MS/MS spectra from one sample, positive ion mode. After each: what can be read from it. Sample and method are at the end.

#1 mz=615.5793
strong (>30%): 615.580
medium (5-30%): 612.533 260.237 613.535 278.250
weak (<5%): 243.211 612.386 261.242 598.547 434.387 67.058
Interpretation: Best ion formula, uncertain: C38H76N2NaO2+. This scan alone may not settle the call. tR 11.9 min.

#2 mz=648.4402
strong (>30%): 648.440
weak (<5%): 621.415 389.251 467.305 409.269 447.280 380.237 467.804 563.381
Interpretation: Best ion formula, uncertain: C39H63NNaO3S+. This scan alone may not settle the call. tR 11.4 min.
Peaks:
- 380.237 C23H35NNaS+
- 389.251 C24H37O2S+
- 409.269 C25H38NaO3+
- 447.280 C26H41NO3S+•
- 621.415 C37H60NNaO3S+•
- 648.440 C39H63NNaO3S+ precursor

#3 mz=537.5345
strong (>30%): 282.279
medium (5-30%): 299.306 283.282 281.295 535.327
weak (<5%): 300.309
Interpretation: Tentatively N-[2-(hexadecanoylamino)ethyl]hexadecanamide, CCCCCCCCCCCCCCCC(=O)NCCNC(=O)CCCCCCCCCCCCCCC or a related isomer (C34H68N2O2, [M+H]+). Class: Fatty Acyls. tR 12.0 min.
Chance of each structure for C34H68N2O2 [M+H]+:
- N-[2-(hexadecanoylamino)ethyl]hexadecanamide, CCCCCCCCCCCCCCCC(=O)NCCNC(=O)CCCCCCCCCCCCCCC: 68%
- other: 32%
Peaks:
- 281.295 C18H37N2+
- 282.279 C18H36NO+
- 299.306 C18H39N2O+

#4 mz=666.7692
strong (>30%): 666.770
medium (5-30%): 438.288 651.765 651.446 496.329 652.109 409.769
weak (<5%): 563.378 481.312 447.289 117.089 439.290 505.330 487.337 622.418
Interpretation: Reads as inorganic or metal-containing ion. This scan alone may not settle the call. tR 11.7 min.

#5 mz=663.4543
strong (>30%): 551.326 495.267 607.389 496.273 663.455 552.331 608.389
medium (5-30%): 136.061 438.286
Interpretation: Likely Tris(2,4-di-tert-butylphenyl)phosphate, CC(C)(C)c1ccc(OP(=O)(Oc2ccc(C(C)(C)C)cc2C(C)(C)C)Oc2ccc(C(C)(C)C)cc2C(C)(C)C)c(C(C)(C)C)c1 (C42H63O4P, [M+H]+). tR 11.8 min.

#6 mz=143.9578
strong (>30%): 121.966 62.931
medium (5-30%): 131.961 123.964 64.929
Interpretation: Reads as inorganic or metal-containing ion. tR 11.9 min.

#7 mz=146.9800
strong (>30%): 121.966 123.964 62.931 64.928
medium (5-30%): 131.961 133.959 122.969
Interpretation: Reads as inorganic or metal-containing ion. tR 11.9 min.

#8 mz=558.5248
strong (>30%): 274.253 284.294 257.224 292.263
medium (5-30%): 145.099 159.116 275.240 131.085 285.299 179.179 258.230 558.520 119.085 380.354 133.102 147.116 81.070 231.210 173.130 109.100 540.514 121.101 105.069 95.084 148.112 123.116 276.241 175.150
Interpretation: A weak lead: Cer 37:3;O2, C37H69NO3, [M+H-H2O]+. tR 11.5 min.
Peaks:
- 81.070 C6H9+
- 105.069 C8H9+
- 109.100 C8H13+
- 119.085 C9H11+
- 121.101 C9H13+
- 123.116 C9H15+
- 131.085 C10H11+
- 147.116 C11H15+
- 148.112 C10H14N+
- 159.116 C12H15+
- 179.179 C13H23+
- 231.210 C17H27+
- 274.253 C19H32N+
- 284.294 C18H38NO+
- 292.263 C19H34NO+
- 540.514 C37H66NO+ (loss of H2O)
- 558.520 C37H68NO2+ precursor

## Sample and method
Source given for the study: food metagenome
Mass spectrometer: maXis
Preparation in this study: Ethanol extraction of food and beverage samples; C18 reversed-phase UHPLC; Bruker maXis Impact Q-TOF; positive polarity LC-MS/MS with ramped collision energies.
Extract: ethanol
Material: food and beverage
Method: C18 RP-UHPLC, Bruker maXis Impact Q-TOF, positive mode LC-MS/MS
Title: Global Foodomics dataset 3500
